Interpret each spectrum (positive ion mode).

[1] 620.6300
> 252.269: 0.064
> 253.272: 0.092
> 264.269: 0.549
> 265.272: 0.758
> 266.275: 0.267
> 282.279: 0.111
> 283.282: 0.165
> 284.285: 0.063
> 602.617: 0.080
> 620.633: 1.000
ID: Likely inorganic or metal-containing ion. This scan alone may not settle the call. (p = 0.78). Elutes at 65.2 min.

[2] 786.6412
> 95.085: 0.023
> 97.101: 0.023
> 125.000: 0.023
> 184.073: 1.000 (C5H15NO4P+)
> 266.284: 0.027
> 364.261: 0.057 (C18H39NO4P+)
> 392.293: 0.050
> 395.352: 0.295 (C25H47O3+)
> 397.368: 0.060 (C25H49O3+)
> 423.383: 0.377 (C27H51O3+)
ID: A weak lead: PE O-40:2, C45H88NO7P, [M+H]+. (p = 0.53). Elutes at 65.5 min.

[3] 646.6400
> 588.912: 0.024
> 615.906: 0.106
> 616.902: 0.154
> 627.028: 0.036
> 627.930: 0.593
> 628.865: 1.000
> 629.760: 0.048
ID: Likely inorganic or metal-containing ion. (p = 0.80). Elutes at 65.2 min.

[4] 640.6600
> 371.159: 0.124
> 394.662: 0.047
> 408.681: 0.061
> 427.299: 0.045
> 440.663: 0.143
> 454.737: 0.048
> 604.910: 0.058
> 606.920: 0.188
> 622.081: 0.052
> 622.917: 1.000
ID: Tentative composition C41H86NO3+. This scan alone may not settle the call. Some main peaks are unassigned, so the spectrum may be mixed. Elutes at 65.2 min.

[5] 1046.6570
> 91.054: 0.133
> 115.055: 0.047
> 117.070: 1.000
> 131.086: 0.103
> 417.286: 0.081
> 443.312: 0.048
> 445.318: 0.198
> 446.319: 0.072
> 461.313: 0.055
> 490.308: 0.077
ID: Fragments with one fitting formula: 131.086 C10H11+, 117.070 C9H9+, 91.054 C7H7+. No formula scored well. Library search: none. Elutes at 65.1 min.

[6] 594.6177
> 95.086: 0.032
> 239.237: 0.416 (C16H31O+)
> 267.268: 0.979 (C18H35O+)
> 284.294: 0.034
> 295.299: 1.000 (C20H39O+)
> 300.326: 0.037
> 323.331: 0.513 (C22H43O+)
> 328.357: 0.040
> 576.607: 0.158 (C39H78NO+ (loss of H2O))
> 594.616: 0.500 (precursor)
ID: Ion C39H80NO2+, likely [M+H]+ of C39H79NO2; structure open. This scan alone may not settle the call. (p = 0.76). Elutes at 65.2 min.

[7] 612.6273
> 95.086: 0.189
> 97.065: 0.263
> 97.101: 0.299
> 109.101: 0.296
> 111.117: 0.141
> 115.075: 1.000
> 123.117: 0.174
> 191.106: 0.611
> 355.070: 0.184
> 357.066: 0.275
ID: Fragments with one fitting formula: 123.117 C9H15+, 111.117 C8H15+, 109.101 C8H13+, 97.101 C7H13+, 95.086 C7H11+. Formula candidates: C39H82NO3+ (score 0.42, explains 79%). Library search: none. Elutes at 65.4 min.

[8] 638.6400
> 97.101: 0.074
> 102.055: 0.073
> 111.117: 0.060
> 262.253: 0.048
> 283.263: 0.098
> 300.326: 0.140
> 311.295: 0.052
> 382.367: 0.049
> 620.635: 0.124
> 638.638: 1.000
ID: Fragments with one fitting formula: 111.117 C8H15+, 102.055 C4H8NO2+, 97.101 C7H13+. Formula candidates: C41H84NO3+ (score 0.38, explains 94%). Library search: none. Elutes at 65.3 min.

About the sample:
Source: Homo sapiens
Acquired on: LTQ Orbitrap Velos
Sample: material: primary human airway epithelial cells; method: lipidomics LC-MS/MS positive mode, HSS T3 column, LTQ Orbitrap Velos; treatment: mock infection; time: 48 h
Title: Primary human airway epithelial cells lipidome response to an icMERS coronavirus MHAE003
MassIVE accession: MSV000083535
